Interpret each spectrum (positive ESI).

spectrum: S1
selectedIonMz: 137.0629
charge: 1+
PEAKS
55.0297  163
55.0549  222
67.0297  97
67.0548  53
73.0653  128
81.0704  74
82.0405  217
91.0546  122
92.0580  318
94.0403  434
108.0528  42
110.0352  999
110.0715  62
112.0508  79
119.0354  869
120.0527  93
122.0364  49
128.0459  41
Ion formula probably C5H13O2S+. This spectrum alone may not be enough to confirm it. RT 274 s.

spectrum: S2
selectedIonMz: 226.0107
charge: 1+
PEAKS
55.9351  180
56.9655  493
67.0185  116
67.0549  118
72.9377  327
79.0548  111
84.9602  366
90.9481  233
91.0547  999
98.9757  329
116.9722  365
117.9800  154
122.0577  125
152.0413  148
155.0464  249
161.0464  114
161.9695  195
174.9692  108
Ion formula probably C7H9KNO5+. This ion alone may not settle the call. Much of the strong signal is not assigned to this ion. RT 275 s.

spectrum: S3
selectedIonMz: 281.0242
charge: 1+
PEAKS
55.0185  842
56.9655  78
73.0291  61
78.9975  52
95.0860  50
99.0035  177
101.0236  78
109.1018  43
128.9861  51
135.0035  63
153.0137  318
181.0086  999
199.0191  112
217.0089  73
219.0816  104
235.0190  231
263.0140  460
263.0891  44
Mass differences fit H2O to 263.0140, CH2O2 to 235.0190. Low-mass fragments fit 101.0236 C4H5O3+, 73.0291 C3H5O2+, 55.0185 C3H3O+. Formula candidates: C9H14O6PS+ (score 0.11, explains 86%). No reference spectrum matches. RT 279 s.

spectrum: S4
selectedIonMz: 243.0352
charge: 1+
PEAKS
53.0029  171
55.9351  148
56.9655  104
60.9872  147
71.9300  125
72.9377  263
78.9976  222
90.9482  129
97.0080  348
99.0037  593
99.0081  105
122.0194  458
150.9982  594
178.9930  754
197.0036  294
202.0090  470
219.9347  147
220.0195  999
No formula scored well. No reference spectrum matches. RT 282 s.

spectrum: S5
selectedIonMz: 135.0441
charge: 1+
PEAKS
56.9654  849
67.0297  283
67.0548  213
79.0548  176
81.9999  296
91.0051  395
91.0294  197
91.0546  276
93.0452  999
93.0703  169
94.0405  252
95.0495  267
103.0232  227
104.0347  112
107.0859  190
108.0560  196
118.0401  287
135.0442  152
The ion is C8H7O2+. RT 292 s.

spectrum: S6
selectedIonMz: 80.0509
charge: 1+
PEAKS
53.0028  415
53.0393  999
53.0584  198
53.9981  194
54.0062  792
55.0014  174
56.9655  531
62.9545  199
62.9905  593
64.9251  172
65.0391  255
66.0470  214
Mass differences fit HCN to 53.0393. Low-mass fragments fit 65.0391 C5H5+, 53.0393 C4H5+. No formula scored well. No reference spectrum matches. RT 301 s.

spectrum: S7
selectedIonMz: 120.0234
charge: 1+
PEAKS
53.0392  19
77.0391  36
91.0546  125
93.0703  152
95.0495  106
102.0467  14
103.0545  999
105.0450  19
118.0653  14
No formula scored well. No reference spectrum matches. RT 302 s.

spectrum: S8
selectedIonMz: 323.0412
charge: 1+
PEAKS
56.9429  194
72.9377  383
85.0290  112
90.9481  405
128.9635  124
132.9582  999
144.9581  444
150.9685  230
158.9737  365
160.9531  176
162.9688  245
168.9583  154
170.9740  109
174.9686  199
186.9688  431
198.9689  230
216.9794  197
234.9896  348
Likely inorganic or metal-containing ion. RT 308 s.

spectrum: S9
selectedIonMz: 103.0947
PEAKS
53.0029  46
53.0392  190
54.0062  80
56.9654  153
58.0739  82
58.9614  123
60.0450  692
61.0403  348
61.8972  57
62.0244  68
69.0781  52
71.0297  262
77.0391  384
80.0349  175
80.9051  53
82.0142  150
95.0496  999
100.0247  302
No formula scored well. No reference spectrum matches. RT 311 s.

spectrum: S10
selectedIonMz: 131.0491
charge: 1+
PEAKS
53.0393  24
56.9655  16
69.9214  11
75.0266  116
77.0391  21
78.9976  13
85.0110  11
85.0847  12
88.0047  64
91.0548  19
93.0370  228
95.0495  127
97.0080  27
102.0467  20
103.0545  999 "C8H7+ loss of CO"
105.0450  39
131.0492  40 "C9H7O+ (precursor)"
131.0524  33
The ion is C9H7O+. This scan alone may not settle the call. RT 316 s.
Ranked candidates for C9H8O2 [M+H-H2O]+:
34% Cinnamic acid, O=C(O)C=Cc1ccccc1
66% other

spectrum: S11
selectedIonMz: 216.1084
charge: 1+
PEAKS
55.9351  128
56.9655  119
70.0295  275 "C3H4NO+"
70.0657  973 "C4H8N+"
72.9379  83
84.9604  133
92.9008  319
92.9502  121
93.0652  72 "C2H9N2O2+"
96.0450  193 "C5H6NO+"
113.0712  999 "C5H9N2O+"
133.9270  86
151.9376  294
156.0766  479 "C6H10N3O2+ loss of CH4N2O"
164.9824  94
171.1492  103
192.9776  191
193.0025  81
Ion formula probably C7H14N5O3+. RT 318 s.
Ranked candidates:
30% NAME, COC(=O)C(N)CCCNC(N)=N[N+](=O)[O-] as [M+H-H2O]+
4% 2-amino-5-[(2-azidoacetyl)amino]pentanoic acid, [N-]=[N+]=NCC(=O)NCCCC(N)C(=O)O as [M+H]+
66% other

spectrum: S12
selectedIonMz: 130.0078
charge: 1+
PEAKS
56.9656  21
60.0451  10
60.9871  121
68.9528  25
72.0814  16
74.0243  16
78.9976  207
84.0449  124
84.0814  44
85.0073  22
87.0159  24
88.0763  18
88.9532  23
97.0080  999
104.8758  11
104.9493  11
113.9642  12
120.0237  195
Likely aluminium adduct ion: AlC3H5NO3+. RT 328 s.

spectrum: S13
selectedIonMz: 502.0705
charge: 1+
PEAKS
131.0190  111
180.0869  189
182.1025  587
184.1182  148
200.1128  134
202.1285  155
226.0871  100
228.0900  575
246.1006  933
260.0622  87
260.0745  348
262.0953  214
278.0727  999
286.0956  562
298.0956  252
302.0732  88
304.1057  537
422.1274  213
No formula scored well. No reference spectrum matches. RT 336 s.

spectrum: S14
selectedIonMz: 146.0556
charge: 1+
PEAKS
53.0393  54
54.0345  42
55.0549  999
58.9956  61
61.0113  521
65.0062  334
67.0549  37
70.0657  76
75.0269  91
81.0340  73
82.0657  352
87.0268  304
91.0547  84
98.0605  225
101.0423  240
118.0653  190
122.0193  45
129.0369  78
No formula scored well. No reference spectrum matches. RT 336 s.

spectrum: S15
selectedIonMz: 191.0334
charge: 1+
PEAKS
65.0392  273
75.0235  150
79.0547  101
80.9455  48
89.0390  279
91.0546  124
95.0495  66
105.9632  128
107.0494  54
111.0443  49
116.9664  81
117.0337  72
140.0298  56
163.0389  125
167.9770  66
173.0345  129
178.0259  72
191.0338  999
Likely formula C10H6O4 ([M+H]+, ion C10H7O4+). RT 361 s.

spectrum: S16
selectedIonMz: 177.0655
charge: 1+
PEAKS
55.9351  170
72.9378  112
90.9481  49
94.0656  92 "C6H8N+ loss of C3HNO2"
95.0495  57 "C6H7O+ loss of C3H2N2O"
104.0498  201 "C7H6N+ loss of C2H3NO2"
121.0762  128 "C7H9N2+ loss of C2O2"
122.0602  311 "C7H8NO+ loss of C2HNO"
128.9508  102
131.0604  107 "C8H7N2+ loss of CH2O2"
132.0444  525 "C8H6NO+ loss of CH3NO"
135.9454  55
146.9613  79
149.0232  62
149.0710  999 "C8H9N2O+ loss of CO"
150.0549  127 "C8H8NO2+ loss of HCN"
153.9558  42
177.0658  240 "C9H9N2O2+ (precursor)"
[M+H]+ of C9H8N2O2; a weak lead is N-(5-hydroxy-1H-indol-3-yl)formamide, O=CNc1c[nH]c2ccc(O)cc12 or something close to it. RT 362 s.
Ranked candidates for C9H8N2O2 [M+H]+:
28% N-(5-hydroxy-1H-indol-3-yl)formamide, O=CNc1c[nH]c2ccc(O)cc12
72% other

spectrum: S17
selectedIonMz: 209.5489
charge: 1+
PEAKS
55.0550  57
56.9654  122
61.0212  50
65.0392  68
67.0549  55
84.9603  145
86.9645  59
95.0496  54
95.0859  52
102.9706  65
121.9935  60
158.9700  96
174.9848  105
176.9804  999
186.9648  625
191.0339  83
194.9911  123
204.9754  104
Likely inorganic or metal-containing ion. RT 362 s.

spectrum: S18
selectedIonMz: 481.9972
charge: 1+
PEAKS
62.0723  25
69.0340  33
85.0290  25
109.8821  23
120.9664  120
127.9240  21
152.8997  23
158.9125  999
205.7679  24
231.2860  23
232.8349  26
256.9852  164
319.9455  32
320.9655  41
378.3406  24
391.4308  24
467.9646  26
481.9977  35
Likely inorganic or metal-containing ion. RT 368 s.

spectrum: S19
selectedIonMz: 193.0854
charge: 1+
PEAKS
79.0548  195 "C6H7+"
91.0546  200 "C7H7+ benzyl/tropylium"
95.0495  115 "C6H7O+ loss of C5H6O2"
103.0545  209 "C8H7+ loss of C3H6O3"
105.0338  458 "C7H5O+ loss of C4H8O2"
105.0702  727 "C8H9+ loss of C3H4O3"
107.9600  249
115.0544  270 "C9H7+ loss of C2H6O3"
118.0414  175 "C8H6O+•"
128.9860  150
129.0199  122
133.0284  999 "C8H5O2+ loss of C3H8O"
133.0648  587 "C9H9O+ loss of C2H4O2"
146.9962  150
150.0309  236 "C8H6O3+•"
161.0233  472
161.0597  736 "C10H9O2+ loss of CH4O"
193.0862  121 "C11H13O3+ (precursor)"
[M+H-H2O]+ of C11H14O4, probably Sinapyl alcohol, COc1cc(C=CCO)cc(OC)c1O. RT 368 s.
Ranked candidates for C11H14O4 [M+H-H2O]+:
78% Sinapyl alcohol, COc1cc(C=CCO)cc(OC)c1O
22% other

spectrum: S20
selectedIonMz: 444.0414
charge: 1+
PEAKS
61.0113  330 "C2H5S+"
101.0087  636
103.0579  622 "C5H11S+"
116.9857  413
119.0191  999
131.0191  219
134.9961  473
143.0189  681 "C2H7O7+"
155.0188  257 "C3H7O7+"
158.9960  647 "C2H7O6S+"
161.0294  491
162.0403  303
177.0067  243
221.0506  345
228.0538  388 "C6H14NO6S+"
246.0643  281 "C6H16NO7S+"
316.9840  354 "C8H13O7S3+"
364.0715  260
Ion formula probably C12H23NNaO9S3+. RT 370 s.

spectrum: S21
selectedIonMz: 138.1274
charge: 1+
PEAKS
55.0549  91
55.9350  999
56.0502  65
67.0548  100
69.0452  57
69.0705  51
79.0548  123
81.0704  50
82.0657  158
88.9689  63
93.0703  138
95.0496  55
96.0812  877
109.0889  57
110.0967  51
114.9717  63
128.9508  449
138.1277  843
The ion is C9H16N+. Possibly formed in the source. RT 373 s.

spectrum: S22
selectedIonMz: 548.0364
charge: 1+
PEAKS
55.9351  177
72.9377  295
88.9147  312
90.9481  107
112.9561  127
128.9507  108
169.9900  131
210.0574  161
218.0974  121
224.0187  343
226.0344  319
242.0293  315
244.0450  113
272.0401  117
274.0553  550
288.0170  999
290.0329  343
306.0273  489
No formula scored well. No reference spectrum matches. RT 374 s.

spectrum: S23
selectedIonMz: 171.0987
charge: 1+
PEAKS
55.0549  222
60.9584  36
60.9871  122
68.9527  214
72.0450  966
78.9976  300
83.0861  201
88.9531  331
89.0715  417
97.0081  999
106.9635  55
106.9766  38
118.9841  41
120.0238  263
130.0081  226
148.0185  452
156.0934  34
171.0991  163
Ion formula probably C7H16NaO3+. This ion alone may not settle the call. Much of the strong signal is not assigned to this ion. RT 406 s.

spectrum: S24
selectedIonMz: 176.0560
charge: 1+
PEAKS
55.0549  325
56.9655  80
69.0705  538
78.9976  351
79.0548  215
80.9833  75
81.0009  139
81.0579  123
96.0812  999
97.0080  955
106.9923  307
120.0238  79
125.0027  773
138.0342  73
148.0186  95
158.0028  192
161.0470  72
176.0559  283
Ion formula probably C7H14NS2+. Much of the strong signal is not assigned to this ion. RT 418 s.

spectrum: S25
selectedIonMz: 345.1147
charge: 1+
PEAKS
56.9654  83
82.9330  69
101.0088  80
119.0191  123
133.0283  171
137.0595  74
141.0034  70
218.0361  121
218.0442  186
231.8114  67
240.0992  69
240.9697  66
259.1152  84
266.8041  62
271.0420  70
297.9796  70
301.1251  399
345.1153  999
Mass differences fit C3H2O3 to 259.1152. No formula scored well. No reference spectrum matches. RT 427 s.

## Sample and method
Source: Arabidopsis thaliana
Mass spectrometer: Q Exactive
Study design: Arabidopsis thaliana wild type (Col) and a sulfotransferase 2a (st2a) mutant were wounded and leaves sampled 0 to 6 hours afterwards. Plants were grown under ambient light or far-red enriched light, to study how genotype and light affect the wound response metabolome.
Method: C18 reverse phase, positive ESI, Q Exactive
Extract: methanol-water (1:1)
Material: leaves
Time: 6 h after wounding
Genotype: wild type (Col)
Treatment: wounding
Setting: ambient light
Project: Athaliana WT mutant 0-6h positive mode
